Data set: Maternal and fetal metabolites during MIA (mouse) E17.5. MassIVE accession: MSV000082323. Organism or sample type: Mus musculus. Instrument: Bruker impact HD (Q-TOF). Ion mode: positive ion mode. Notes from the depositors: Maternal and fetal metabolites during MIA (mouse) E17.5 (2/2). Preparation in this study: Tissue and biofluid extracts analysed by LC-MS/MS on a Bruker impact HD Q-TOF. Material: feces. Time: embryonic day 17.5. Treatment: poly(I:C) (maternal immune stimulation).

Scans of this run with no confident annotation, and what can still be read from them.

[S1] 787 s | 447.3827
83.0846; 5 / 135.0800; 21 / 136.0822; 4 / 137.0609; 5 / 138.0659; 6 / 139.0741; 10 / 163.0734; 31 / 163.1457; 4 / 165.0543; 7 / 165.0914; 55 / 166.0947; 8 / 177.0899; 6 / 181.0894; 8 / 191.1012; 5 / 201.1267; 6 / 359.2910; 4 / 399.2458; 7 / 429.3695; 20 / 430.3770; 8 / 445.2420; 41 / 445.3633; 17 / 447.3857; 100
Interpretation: Precursor loses H2O to 429.3695. Small ions: 135.0800 C9H11O+, 83.0846 C6H11+.

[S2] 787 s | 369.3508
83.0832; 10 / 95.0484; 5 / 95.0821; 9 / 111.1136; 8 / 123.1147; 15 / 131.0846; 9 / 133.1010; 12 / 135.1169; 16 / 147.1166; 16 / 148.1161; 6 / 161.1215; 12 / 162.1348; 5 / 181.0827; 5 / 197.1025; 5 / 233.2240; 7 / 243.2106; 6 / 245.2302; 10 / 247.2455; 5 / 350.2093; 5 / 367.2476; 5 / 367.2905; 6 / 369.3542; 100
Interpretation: Small ions: 147.1166 C11H15+, 135.1169 C10H15+, 133.1010 C10H13+, 131.0846 C10H11+.

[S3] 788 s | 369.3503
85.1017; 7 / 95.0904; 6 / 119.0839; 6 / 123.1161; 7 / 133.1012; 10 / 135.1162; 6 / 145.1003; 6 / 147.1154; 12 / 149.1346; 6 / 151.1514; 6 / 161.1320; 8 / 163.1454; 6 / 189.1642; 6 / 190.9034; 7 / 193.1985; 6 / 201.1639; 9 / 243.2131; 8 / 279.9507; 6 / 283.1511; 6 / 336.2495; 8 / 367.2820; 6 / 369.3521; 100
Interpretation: Best ion formula, uncertain: C27H45+.

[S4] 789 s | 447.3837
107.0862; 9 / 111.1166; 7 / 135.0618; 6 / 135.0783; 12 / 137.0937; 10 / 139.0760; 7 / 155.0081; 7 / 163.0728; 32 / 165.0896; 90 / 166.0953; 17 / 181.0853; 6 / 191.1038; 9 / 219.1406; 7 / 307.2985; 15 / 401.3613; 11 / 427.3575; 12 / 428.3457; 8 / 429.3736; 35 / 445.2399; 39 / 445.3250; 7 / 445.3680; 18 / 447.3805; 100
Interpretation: The ion is C29H51O3+. This scan alone may not settle the call.

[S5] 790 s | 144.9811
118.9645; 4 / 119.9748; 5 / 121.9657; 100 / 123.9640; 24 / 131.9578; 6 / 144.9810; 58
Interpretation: Likely inorganic or metal-containing ion. Confidence 0.80.

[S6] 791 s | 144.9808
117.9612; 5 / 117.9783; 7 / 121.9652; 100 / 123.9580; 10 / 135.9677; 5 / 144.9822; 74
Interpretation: Likely inorganic or metal-containing ion. Confidence 0.80.

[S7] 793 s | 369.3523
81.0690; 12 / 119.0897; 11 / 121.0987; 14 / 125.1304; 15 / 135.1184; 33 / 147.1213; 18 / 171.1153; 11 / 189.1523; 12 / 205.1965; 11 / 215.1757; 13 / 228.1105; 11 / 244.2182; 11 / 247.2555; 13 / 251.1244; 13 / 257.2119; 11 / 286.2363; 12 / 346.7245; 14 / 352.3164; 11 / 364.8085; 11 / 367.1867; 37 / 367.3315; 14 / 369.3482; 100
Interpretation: Best ion formula, uncertain: C27H45+. This scan alone may not settle the call. Much of the strong signal is not assigned to this ion.

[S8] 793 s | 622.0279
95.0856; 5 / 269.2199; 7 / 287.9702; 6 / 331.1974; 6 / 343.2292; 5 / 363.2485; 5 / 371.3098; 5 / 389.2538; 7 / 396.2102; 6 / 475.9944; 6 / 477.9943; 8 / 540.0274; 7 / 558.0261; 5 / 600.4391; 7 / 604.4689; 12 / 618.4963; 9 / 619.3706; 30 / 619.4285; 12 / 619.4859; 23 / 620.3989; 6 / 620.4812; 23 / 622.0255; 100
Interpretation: Small ions: 95.0856 C7H11+.

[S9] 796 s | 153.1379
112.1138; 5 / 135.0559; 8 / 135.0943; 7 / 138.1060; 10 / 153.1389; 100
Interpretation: Best ion formula, uncertain: C9H17N2+.

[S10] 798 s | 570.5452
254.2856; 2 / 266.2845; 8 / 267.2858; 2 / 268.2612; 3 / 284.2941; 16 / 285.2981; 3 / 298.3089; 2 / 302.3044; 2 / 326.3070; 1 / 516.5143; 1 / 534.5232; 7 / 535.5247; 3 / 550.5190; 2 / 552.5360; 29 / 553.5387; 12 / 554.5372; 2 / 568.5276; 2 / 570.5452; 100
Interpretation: The ion is C35H72NO4+. Confidence 1.00.
Assigned peaks: 266.2845 C18H36N+; 268.2612 C17H34NO+; 284.2941 C18H38NO+; 298.3089 C19H40NO+; 302.3044 C18H40NO2+; 516.5143 C35H66NO+ (3 H2O lost); 534.5232 C35H68NO2+ (2 H2O lost); 570.5452 precursor

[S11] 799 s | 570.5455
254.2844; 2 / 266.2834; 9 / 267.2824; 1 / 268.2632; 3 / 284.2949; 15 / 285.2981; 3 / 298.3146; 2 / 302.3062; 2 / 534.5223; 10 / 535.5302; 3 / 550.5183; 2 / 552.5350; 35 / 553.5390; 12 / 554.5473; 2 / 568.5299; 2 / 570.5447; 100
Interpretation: Tentatively the lipid Cer 35:0;O3 (C35H71NO4, [M+H]+). Confidence 0.52.
Assigned peaks: 254.2844 C17H36N+; 266.2834 C18H36N+; 268.2632 C17H34NO+; 284.2949 C18H38NO+; 534.5223 C35H68NO2+ (2 H2O lost); 552.5350 C35H70NO3+ (H2O lost); 570.5447 precursor

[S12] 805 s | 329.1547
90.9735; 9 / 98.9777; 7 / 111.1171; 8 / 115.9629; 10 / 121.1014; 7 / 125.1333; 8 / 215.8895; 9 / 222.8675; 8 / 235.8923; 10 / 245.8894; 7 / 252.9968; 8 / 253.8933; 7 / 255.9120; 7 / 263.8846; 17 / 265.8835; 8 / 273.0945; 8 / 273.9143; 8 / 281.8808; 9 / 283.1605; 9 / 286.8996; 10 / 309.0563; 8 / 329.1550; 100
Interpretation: Small ions: 121.1014 C9H13+, 111.1171 C8H15+.

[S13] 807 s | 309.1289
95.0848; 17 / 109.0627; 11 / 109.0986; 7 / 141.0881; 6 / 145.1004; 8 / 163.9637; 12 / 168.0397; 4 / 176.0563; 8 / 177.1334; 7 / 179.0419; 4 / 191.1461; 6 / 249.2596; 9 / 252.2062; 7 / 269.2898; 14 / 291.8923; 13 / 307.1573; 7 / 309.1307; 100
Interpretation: Small ions: 145.1004 C11H13+, 95.0848 C7H11+.

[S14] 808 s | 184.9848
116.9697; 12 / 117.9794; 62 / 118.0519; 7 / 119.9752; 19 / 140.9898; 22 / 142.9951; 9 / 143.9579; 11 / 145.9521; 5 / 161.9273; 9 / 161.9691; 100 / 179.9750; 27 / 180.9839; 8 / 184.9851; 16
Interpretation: Likely inorganic or metal-containing ion. Confidence 0.80.

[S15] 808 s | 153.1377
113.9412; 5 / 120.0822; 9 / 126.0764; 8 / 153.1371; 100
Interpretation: Best ion formula, uncertain: C9H17N2+.

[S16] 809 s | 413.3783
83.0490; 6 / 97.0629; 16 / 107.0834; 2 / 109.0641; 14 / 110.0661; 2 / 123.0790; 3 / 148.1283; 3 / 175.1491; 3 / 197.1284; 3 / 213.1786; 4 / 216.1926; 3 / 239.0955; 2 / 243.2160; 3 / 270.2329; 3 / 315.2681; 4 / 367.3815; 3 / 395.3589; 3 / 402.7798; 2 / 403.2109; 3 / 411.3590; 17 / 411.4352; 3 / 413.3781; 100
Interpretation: The ion is C29H49O+. This scan alone may not settle the call.

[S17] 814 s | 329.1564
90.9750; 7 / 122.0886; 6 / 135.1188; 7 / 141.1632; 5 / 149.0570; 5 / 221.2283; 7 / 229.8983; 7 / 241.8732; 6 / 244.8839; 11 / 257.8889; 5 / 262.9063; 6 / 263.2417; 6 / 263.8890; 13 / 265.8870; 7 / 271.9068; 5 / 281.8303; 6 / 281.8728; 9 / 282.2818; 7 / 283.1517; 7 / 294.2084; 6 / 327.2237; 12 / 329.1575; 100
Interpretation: Precursor loses CH2O2 to 283.1517. Small ions: 141.1632 C10H21+.

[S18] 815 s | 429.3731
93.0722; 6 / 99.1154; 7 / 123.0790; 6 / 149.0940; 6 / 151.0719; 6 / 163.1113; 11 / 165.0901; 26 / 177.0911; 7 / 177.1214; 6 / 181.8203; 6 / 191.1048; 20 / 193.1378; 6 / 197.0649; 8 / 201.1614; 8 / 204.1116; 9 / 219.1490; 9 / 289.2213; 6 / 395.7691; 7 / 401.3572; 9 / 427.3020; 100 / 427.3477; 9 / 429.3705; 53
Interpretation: The ion is C29H49O2+. This scan alone may not settle the call.

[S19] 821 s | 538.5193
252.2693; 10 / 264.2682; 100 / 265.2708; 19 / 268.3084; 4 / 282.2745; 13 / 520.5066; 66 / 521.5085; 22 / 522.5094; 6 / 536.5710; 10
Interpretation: Precursor loses H2O to 520.5066. Ranked ion formulas (unconfirmed): C34H68NO3+ (33% of fragment height). Top candidate: [M+H]+ of C34H67NO3. If C34H68NO3+: main product ions: 520.5066 C34H66NO2+, 264.2682 C18H34N+.

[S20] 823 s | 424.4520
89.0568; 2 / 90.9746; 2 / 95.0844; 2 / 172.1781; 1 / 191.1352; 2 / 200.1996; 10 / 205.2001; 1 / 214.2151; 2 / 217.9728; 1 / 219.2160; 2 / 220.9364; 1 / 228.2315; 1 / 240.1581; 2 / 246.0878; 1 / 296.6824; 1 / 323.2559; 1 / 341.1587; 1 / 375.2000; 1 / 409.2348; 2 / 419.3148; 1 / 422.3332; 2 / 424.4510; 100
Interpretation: Small ions: 95.0844 C7H11+. Ranked ion formulas (unconfirmed): C28H58NO+ (26% of fragment height).

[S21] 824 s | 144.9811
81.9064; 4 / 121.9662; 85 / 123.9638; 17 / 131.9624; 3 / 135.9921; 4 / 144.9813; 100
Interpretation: Likely inorganic or metal-containing ion. Confidence 0.80.

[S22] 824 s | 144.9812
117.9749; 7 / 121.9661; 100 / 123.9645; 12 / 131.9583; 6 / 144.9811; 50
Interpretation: Likely inorganic or metal-containing ion. Confidence 0.80.
